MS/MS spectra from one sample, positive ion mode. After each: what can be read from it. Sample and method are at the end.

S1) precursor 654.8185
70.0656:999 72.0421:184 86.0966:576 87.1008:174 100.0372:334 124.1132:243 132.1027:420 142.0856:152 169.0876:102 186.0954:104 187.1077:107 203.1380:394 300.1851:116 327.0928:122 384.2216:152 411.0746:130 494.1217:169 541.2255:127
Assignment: By mass alone: 124.1132 C8H14N+, 86.0966 C5H12N+, 70.0656 C4H8N+. Possible markers: 86.0966 (leucine or isoleucine immonium), 70.0656 (proline immonium). Eluted at 23.5 min.

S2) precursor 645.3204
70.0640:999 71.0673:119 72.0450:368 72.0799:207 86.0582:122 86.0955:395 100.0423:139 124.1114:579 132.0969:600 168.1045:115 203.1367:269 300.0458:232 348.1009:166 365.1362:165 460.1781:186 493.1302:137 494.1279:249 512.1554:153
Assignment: By mass alone: 86.0955 C5H12N+, 86.0582 C4H8NO+, 72.0799 C4H10N+, 72.0450 C3H6NO+, 70.0640 C4H8N+. Possible markers: 86.0955 (leucine or isoleucine immonium), 70.0640 (proline immonium). Eluted at 23.6 min.

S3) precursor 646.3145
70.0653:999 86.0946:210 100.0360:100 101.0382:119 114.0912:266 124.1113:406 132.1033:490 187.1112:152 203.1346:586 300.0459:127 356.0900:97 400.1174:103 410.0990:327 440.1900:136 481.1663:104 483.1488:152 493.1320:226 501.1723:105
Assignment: By mass alone: 132.1033 C6H14NO2+, 86.0946 C5H12N+, 70.0653 C4H8N+. Possible markers: 86.0946 (leucine or isoleucine immonium), 70.0653 (proline immonium). Eluted at 23.8 min.

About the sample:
Organism: Nocardia sp.
Acquired on: 6530A Q-TOF LC/MS
Study design: Extracts of environmental Streptomyces and Nocardia actinobacterial isolates from Mexico were profiled by LC-MS/MS for natural products discovery. The design is a survey of isolates without treatment groups.
Sample: latitude and longitude as deposited: 26.59 N, 102.03 W; strain: CC216A
Project: Mexican Actinobacterial Isolates
